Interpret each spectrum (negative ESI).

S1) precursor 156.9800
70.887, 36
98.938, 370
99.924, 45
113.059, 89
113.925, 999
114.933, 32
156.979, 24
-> Likely inorganic or metal-containing ion. Confidence 0.80. RT 360 s. CE 21.5.

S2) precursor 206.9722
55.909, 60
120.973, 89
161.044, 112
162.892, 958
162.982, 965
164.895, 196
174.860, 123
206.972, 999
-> Likely inorganic or metal-containing ion. Confidence 0.80. The spectrum may be mixed. RT 359 s. CE 21.5.

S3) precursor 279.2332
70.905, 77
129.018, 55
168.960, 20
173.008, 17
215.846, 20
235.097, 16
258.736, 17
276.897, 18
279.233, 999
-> Tentative composition C18H31O2-. RT 362 s. CE 21.5.

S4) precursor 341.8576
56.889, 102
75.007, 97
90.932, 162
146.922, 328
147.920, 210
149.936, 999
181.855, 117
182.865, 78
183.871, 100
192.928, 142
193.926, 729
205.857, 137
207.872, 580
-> Likely inorganic or metal-containing ion. Confidence 0.80. RT 360 s. CE 21.5.

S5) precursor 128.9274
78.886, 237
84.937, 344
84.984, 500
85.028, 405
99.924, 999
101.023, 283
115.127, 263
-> Likely inorganic or metal-containing ion. Confidence 0.80. The spectrum may be mixed. RT 362 s. CE 21.5.

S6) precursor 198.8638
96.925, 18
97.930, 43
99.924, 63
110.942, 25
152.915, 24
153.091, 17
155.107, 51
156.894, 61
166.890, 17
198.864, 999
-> Likely inorganic or metal-containing ion. Confidence 0.80. RT 360 s. CE 21.5.

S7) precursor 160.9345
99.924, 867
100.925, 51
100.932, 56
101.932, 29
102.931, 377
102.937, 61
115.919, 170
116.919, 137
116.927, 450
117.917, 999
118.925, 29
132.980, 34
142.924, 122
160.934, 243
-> Likely inorganic or metal-containing ion. Confidence 0.80. The spectrum may be mixed. RT 361 s. CE 21.5.

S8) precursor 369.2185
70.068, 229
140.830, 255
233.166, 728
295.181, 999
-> Tentative composition C22H29N2O3-. A better scan would help confirm this. RT 363 s. CE 21.5.

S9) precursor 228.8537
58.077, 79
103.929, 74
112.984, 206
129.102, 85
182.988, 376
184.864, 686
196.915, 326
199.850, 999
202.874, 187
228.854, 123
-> Likely inorganic or metal-containing ion. Confidence 0.80. RT 360 s. CE 21.5.

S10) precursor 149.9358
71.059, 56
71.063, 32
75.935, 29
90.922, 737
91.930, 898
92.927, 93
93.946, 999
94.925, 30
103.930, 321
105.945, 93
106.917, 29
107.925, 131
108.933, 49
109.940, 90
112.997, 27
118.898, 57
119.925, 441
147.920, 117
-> Likely inorganic or metal-containing ion. Confidence 0.80. RT 360 s. CE 21.5.

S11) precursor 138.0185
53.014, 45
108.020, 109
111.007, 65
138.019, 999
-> Likely inorganic or metal-containing ion. A better scan would help confirm this. Confidence 0.78. RT 359 s. CE 21.5.

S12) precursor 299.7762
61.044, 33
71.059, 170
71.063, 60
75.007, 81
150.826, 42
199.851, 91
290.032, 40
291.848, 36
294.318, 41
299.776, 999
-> Likely inorganic or metal-containing ion. A better scan would help confirm this. Confidence 0.78. RT 362 s. CE 21.5.

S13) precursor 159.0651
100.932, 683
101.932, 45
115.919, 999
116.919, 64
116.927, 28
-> Likely inorganic or metal-containing ion. Confidence 0.80. The spectrum may be mixed. RT 361 s. CE 21.5.

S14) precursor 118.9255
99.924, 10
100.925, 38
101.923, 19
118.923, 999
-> Likely inorganic or metal-containing ion. Confidence 0.80. RT 363 s. CE 21.5.

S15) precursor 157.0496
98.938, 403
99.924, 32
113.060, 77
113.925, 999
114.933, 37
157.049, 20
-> Likely inorganic or metal-containing ion. Confidence 0.80. The spectrum may be mixed. RT 362 s. CE 21.5.

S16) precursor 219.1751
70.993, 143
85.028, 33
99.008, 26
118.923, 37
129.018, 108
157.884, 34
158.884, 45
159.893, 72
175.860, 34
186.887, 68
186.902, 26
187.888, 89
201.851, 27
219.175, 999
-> Likely inorganic or metal-containing ion. A better scan would help confirm this. Confidence 0.78. The spectrum may be mixed. RT 361 s. CE 21.5.

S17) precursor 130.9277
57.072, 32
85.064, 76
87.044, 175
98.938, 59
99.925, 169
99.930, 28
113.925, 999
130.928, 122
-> Likely inorganic or metal-containing ion. Confidence 0.80. RT 363 s. CE 21.5.

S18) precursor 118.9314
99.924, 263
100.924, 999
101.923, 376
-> Likely inorganic or metal-containing ion. Confidence 0.80. The spectrum may be mixed. RT 359 s. CE 21.5.

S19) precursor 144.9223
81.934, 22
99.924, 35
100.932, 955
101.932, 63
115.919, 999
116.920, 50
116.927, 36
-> Likely inorganic or metal-containing ion. Confidence 0.80. RT 363 s. CE 21.5.

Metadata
Organism: Solanum lycopersicum
Instrument: Thermo Q Exactive Plus Orbitrap
Strain: Moneymaker
Extract: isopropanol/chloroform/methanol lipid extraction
Material: roots
Treatment: hypoxia (48 h waterlogging)
Method: C30 reversed phase, negative mode
This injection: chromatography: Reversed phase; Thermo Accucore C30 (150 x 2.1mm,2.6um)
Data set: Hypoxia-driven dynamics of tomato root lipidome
